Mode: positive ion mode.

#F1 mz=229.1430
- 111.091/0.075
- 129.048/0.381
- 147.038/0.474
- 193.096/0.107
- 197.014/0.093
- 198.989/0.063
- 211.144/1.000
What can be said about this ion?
Best ion formula, uncertain: C12H21O4+. This scan alone may not settle the call. Much of the strong signal is not assigned to this ion. Eluted at 14.9 min.

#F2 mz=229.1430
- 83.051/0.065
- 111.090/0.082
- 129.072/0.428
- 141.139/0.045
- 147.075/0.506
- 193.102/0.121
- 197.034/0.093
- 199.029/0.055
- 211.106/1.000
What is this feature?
Best ion formula, uncertain: C12H21O4+. This scan alone may not settle the call. Much of the strong signal is not assigned to this ion. Eluted at 14.9 min.

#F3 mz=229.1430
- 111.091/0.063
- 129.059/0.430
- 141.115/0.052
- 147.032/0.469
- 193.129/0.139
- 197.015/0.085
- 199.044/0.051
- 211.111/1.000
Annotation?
Best ion formula, uncertain: C12H21O4+. This scan alone may not settle the call. Much of the strong signal is not assigned to this ion. Eluted at 14.9 min.

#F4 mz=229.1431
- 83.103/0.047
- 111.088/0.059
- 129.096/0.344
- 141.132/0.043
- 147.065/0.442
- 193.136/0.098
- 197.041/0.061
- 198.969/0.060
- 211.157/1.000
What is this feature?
Ion formula C12H21O4+; adduct and structure open. This scan alone may not settle the call. Much of the strong signal is not assigned to this ion. Eluted at 15.0 min.

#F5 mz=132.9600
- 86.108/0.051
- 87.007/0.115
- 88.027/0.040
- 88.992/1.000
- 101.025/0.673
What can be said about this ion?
Likely inorganic or metal-containing ion. This scan alone may not settle the call. Eluted at 15.0 min.

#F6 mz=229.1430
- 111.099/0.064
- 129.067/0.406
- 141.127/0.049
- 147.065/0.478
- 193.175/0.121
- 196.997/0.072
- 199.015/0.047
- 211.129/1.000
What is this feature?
Best ion formula, uncertain: C12H21O4+. This scan alone may not settle the call. Eluted at 15.0 min.

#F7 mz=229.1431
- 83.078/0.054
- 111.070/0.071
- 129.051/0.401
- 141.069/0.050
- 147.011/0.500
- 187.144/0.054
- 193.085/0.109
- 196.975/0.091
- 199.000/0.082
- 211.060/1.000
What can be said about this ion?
Best ion formula, uncertain: C12H21O4+. This scan alone may not settle the call. Much of the strong signal is not assigned to this ion. Eluted at 15.0 min.

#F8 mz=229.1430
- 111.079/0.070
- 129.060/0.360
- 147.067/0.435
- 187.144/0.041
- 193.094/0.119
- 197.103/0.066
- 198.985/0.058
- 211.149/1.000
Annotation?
Ion formula C12H21O4+; adduct and structure open. This scan alone may not settle the call. Much of the strong signal is not assigned to this ion. Eluted at 15.0 min.

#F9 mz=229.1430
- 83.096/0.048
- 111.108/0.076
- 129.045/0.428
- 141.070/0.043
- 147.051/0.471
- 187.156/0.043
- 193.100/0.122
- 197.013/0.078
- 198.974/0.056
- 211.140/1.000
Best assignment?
Ion formula C12H21O4+; adduct and structure open. This scan alone may not settle the call. Much of the strong signal is not assigned to this ion. Eluted at 15.0 min.

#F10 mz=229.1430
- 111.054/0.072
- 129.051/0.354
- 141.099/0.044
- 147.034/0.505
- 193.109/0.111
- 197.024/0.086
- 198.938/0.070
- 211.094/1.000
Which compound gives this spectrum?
Best ion formula, uncertain: C12H21O4+. This scan alone may not settle the call. Much of the strong signal is not assigned to this ion. Eluted at 15.0 min.

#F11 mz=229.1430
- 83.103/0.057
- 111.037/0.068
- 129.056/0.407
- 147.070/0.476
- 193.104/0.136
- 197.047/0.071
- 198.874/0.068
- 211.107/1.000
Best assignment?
Best ion formula, uncertain: C12H21O4+. This scan alone may not settle the call. Much of the strong signal is not assigned to this ion. Eluted at 15.1 min.

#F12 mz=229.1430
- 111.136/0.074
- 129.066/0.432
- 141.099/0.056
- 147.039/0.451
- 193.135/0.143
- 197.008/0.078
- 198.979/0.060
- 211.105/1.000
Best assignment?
Best ion formula, uncertain: C12H21O4+. This scan alone may not settle the call. Much of the strong signal is not assigned to this ion. Eluted at 15.1 min.

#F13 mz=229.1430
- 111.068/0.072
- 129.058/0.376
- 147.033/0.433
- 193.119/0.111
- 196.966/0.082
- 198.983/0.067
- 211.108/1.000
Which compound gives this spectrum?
Best ion formula, uncertain: C12H21O4+. This scan alone may not settle the call. Much of the strong signal is not assigned to this ion. Eluted at 15.1 min.

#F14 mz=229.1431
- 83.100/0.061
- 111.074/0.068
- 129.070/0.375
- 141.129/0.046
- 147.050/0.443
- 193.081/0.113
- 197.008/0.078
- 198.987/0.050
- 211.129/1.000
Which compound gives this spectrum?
Best ion formula, uncertain: C12H21O4+. This scan alone may not settle the call. Eluted at 15.1 min.

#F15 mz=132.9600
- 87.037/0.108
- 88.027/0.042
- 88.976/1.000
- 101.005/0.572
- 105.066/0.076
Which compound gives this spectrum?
Likely inorganic or metal-containing ion. This scan alone may not settle the call. Eluted at 15.1 min.

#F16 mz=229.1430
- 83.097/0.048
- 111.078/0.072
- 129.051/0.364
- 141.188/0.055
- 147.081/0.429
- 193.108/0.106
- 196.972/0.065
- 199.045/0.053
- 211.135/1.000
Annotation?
Best ion formula, uncertain: C12H21O4+. Eluted at 15.1 min.

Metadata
Species: Homo sapiens
Acquired on: LTQ Orbitrap Velos (Thermo Scientific)
Material: maternal plasma
Title: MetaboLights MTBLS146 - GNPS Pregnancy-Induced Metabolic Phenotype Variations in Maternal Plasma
Keywords: Homo sapiens
